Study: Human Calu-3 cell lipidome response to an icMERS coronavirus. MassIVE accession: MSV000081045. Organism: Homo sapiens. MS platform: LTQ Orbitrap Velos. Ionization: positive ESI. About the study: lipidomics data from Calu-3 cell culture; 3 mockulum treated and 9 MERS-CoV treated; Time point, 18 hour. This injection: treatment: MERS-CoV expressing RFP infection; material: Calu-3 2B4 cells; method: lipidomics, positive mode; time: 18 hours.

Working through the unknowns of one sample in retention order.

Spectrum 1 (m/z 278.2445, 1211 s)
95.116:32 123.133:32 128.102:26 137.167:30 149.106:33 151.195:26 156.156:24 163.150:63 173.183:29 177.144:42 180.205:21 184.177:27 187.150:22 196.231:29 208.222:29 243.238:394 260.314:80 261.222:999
Best ion formula, uncertain: C18H32NO+. This scan alone may not settle the call.

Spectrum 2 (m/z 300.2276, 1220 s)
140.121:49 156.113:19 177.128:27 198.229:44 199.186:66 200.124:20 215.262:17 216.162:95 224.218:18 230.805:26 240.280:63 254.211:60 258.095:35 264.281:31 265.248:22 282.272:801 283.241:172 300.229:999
Ion formula C18H31NNaO+; adduct and structure open. Another ion of the same compound would help confirm this.

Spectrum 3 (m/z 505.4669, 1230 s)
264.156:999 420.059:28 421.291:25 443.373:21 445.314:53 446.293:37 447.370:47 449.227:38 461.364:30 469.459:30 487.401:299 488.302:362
Best ion formula, uncertain: C30H62N2NaO2+. Another ion of the same compound would help confirm this. Much of the strong signal is not assigned to this ion.

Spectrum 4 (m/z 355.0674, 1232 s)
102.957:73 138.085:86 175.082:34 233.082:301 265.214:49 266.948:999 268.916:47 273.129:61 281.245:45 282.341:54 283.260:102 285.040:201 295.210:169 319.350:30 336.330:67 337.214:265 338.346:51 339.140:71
Likely siloxane background ion. This scan alone may not settle the call.

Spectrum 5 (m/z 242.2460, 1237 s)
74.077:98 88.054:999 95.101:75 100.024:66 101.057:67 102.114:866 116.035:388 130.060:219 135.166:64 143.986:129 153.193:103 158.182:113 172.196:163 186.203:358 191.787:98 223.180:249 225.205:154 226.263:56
Best ion formula, uncertain: C15H32NO+. This scan alone may not settle the call. Much of the strong signal is not assigned to this ion.

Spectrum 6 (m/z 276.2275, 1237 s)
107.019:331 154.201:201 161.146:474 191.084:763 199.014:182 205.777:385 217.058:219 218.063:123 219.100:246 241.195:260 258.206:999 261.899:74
Ion formula C16H31NNaO+; adduct and structure open. Another ion of the same compound would help confirm this.

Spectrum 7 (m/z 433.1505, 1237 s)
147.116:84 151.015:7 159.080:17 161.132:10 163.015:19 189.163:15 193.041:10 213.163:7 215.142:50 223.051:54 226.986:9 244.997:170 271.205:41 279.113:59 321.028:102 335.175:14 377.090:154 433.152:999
Neutral losses: C4H8 to 377.090. Fragments with one fitting formula: 161.132 C12H17+, 147.116 C11H15+. Candidate ion formulas, none certain: C24H27NaO4P+, score 0.16. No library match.

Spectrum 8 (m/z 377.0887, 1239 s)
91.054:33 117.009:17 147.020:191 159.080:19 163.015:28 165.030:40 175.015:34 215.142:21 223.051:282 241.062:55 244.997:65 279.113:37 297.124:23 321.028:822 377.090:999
Likely metal adduct ion.

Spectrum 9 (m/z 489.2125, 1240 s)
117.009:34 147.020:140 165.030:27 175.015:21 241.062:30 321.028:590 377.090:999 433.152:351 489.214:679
Neutral losses: C4H8 to 433.152. Candidate ion formulas, none certain: C23H39O7P2+, score 0.33; C28H35NaO4P+, score 0.10. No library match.

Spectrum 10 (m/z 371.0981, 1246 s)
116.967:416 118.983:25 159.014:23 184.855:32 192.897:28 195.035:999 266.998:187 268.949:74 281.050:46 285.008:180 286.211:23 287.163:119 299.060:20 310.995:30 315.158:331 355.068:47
Likely siloxane background ion. This scan alone may not settle the call.

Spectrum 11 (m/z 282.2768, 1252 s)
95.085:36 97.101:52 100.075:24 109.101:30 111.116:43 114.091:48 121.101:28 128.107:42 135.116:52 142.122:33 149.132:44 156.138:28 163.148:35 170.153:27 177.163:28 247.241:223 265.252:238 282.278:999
Tentatively the lipid FA 18:1 amide (C18H35NO, [M+H]+).
Fragment ions: 95.085: C7H11+; 97.101: C7H13+; 100.075: C5H10NO+; 109.101: C8H13+; 111.116: C8H15+; 114.091: C6H12NO+; 121.101: C9H13+; 128.107: C7H14NO+; 135.116: C10H15+; 142.122: C8H16NO+; 149.132: C11H17+; 156.138: C9H18NO+; 170.153: C10H20NO+; 247.241: C18H31+ (loss of H2O + NH3); 265.252: C18H33O+ (loss of NH3); 282.278: C18H36NO+ precursor

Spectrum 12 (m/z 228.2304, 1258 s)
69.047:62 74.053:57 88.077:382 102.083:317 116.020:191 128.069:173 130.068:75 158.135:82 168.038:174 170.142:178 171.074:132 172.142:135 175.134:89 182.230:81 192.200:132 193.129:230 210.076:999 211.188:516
Best ion formula, uncertain: C14H30NO+. Much of the strong signal is not assigned to this ion.

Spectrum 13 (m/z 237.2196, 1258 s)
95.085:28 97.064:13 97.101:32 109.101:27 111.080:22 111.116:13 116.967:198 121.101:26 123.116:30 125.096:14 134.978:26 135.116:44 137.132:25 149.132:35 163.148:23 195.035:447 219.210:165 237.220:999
Ion formula C16H29O+; adduct and structure open.

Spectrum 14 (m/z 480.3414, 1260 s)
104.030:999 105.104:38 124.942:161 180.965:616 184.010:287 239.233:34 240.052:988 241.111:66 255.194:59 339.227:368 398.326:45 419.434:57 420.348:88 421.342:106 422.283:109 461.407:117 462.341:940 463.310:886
Best ion formula, uncertain: C24H51NO6P+. This scan alone may not settle the call.

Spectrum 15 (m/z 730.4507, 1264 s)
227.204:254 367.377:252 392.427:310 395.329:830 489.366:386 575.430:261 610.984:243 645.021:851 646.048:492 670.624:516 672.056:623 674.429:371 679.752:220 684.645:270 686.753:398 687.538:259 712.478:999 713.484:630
Best ion formula, uncertain: C40H70Cl2NO6+. Another ion of the same compound would help confirm this. Much of the strong signal is not assigned to this ion.

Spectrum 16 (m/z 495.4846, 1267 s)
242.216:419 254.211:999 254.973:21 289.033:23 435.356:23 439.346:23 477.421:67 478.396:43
Best ion formula, uncertain: C31H63N2O2+. This scan alone may not settle the call.
Possible structures for C31H62N2O2 [M+H]+ (probability): N-[(pentadecanoylamino)methyl]pentadecanamide, CCCCCCCCCCCCCCC(=O)NCNC(=O)CCCCCCCCCCCCCC, p=17%; other, p=83%
Fragment ions: 254.211: C15H28NO2+

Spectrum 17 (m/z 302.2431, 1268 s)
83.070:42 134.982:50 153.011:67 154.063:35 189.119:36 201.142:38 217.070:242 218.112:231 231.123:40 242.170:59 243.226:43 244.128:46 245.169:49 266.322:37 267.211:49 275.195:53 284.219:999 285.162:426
Ion formula C18H33NNaO+; adduct and structure open. Another ion of the same compound would help confirm this. Much of the strong signal is not assigned to this ion.

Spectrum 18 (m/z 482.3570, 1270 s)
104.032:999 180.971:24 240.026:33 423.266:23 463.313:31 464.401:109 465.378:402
Ion formula C24H53NO6P+; adduct and structure open. This scan alone may not settle the call. Much of the strong signal is not assigned to this ion.

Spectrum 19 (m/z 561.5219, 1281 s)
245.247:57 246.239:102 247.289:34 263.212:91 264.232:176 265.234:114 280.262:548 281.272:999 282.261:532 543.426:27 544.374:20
Best ion formula, uncertain: C36H67N2O2+. What was isolated is the M+2 isotope of that ion.

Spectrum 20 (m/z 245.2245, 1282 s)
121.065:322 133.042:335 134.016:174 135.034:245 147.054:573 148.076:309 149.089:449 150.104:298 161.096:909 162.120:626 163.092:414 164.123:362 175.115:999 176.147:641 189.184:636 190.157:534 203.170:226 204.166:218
Best ion formula, uncertain: C18H29+. Another ion of the same compound would help confirm this. Much of the strong signal is not assigned to this ion.

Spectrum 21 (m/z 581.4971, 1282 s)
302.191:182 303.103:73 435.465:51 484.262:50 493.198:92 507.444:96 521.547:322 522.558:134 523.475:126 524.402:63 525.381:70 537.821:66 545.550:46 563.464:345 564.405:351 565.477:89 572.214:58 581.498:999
Best ion formula, uncertain: C36H66N2NaO2+. Another ion of the same compound would help confirm this.

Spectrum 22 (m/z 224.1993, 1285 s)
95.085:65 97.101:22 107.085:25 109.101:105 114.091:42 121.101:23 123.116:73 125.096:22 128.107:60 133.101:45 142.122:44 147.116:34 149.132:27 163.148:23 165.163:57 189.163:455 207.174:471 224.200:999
Tentatively the lipid FA 14:2 amide (C14H25NO, [M+H]+).
Fragment ions: 95.085: C7H11+; 97.101: C7H13+; 107.085: C8H11+; 109.101: C8H13+; 114.091: C6H12NO+; 121.101: C9H13+; 123.116: C9H15+; 125.096: C8H13O+ (loss of C6H13N); 128.107: C7H14NO+ (loss of C7H12); 142.122: C8H16NO+ (loss of C6H10); 147.116: C11H15+ (loss of C3H11NO); 149.132: C11H17+ (loss of C3H9NO); 163.148: C12H19+ (loss of C2H7NO); 165.163: C12H21+ (loss of C2H5NO); 189.163: C14H21+ (loss of H2O + NH3); 207.174: C14H23O+ (loss of NH3); 224.200: C14H26NO+ precursor

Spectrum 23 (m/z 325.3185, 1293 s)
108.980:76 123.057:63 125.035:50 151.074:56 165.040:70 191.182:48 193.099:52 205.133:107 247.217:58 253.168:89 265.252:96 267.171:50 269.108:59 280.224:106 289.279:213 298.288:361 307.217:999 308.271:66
Best ion formula, uncertain: C20H41N2O+. This scan alone may not settle the call. Much of the strong signal is not assigned to this ion.

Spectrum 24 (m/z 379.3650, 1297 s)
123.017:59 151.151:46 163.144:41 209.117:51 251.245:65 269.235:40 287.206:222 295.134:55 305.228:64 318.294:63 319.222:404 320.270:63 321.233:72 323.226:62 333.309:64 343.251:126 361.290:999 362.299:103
Best ion formula, uncertain: C24H47N2O+. This scan alone may not settle the call. Much of the strong signal is not assigned to this ion.

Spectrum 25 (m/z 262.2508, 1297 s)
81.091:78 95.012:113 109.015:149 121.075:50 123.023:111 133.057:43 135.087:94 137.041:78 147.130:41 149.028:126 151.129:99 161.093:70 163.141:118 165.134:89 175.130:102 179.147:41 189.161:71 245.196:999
Ion formula C18H32N+; adduct and structure open. This scan alone may not settle the call. Much of the strong signal is not assigned to this ion.
